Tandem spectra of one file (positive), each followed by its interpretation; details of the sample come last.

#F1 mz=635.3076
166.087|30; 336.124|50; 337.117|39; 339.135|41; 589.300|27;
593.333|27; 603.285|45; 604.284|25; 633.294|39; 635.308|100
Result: Precursor loses CH2O2 to 589.300. Formula: undetermined. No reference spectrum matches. RT 3.6 min.

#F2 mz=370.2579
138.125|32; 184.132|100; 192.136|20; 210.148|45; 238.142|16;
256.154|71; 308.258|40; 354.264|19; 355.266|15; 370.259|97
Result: Tentative composition C20H36NO5+. RT 3.7 min.

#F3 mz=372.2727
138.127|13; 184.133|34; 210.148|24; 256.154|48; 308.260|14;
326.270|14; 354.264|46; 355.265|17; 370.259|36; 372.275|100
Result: Tentative composition C20H38NO5+. RT 3.7 min.

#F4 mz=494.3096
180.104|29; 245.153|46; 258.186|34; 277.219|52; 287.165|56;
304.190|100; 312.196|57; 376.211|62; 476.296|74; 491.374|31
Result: Tentative composition C27H44NO7+. RT 3.8 min.

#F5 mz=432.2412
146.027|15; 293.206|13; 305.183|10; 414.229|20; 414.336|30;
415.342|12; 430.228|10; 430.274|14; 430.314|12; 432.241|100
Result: Precursor loses H2O to 414.229. Formula: undetermined. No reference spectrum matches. RT 3.8 min.

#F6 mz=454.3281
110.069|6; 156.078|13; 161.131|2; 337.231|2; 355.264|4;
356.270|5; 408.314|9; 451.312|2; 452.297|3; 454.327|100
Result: The ion is C27H45NNaO3+. This ion alone may not settle the call. RT 3.9 min.

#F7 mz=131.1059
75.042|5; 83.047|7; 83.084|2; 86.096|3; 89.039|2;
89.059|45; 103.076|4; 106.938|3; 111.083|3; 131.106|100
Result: Precursor loses C3H6 to 89.059, C4H8 to 75.042. By mass alone: 89.059 C4H9O2+, 86.096 C5H12N+. Formula: undetermined. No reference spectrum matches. RT 3.9 min.

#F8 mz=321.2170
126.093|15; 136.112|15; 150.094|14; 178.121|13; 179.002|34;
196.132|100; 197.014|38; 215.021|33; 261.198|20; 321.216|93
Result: C18H29N2O3+; most likely C18H28N2O3 as [M+H]+. No structure assigned. RT 3.9 min.

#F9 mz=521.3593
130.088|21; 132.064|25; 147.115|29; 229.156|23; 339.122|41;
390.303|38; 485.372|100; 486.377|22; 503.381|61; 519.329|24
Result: Formula: undetermined. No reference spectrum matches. RT 4.0 min.

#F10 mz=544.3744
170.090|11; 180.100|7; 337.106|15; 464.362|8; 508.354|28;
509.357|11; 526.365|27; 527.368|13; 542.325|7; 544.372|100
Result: Tentative composition C31H50N3O5+. A better scan would help confirm this. RT 4.1 min.

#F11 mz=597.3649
166.086|9 "C9H12NO2+"; 180.102|71 "C10H14NO2+"; 181.105|9; 288.159|7 "C17H22NO3+"; 305.187|48 "C20H23N3+•";
345.180|14 "C19H25N2O4+"; 430.270|100; 431.273|29; 470.265|18 "C31H36NO3+ (loss of C2H13N3O3)"; 595.348|28
Result: [M+H]+ of C33H48N4O6, probably Stercobilinogen, CCC1C(=O)NC(Cc2[nH]c(Cc3[nH]c(CC4NC(=O)C(C)C4CC)c(C)c3CCC(=O)O)c(CCC(=O)O)c2C)C1C. Confidence 0.70. RT 4.1 min.
Candidates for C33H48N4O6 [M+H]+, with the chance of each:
- Stercobilinogen, CCC1C(=O)NC(Cc2[nH]c(Cc3[nH]c(CC4NC(=O)C(C)C4CC)c(C)c3CCC(=O)O)c(CCC(=O)O)c2C)C1C (0.70)
- none of these (0.30)

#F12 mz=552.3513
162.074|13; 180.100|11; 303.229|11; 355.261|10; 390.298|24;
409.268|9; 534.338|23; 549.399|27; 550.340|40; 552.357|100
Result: Precursor loses H2O to 534.338, C6H10O5 to 390.298. Formula: undetermined. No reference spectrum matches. RT 4.2 min.

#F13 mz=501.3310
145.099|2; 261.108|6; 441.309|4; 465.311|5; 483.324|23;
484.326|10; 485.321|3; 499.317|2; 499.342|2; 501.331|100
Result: Tentative composition C29H45N2O5+. RT 4.2 min.

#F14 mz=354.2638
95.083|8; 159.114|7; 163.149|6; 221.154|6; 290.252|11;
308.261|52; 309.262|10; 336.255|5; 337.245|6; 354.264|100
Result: Tentative composition C20H36NO4+. RT 4.2 min.

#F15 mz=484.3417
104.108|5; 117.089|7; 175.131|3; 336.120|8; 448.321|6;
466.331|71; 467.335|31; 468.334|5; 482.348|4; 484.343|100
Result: Precursor loses H2O to 466.331. Formula candidates: C30H46NO4+ 0.94. Assuming C30H46NO4+: fragment formulas: 466.331 C30H44NO3+, 175.131 C9H19O3+, 117.089 C6H13O2+. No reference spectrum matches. RT 4.3 min.

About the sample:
Sample origin: Homo sapiens
Mass spectrometer: maXis
Study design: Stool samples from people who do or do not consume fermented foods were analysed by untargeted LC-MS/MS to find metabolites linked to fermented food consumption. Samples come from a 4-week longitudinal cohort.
Material: feces
Data set: Danone fermentation study
Keywords: fecal, fermentation, fermented foods
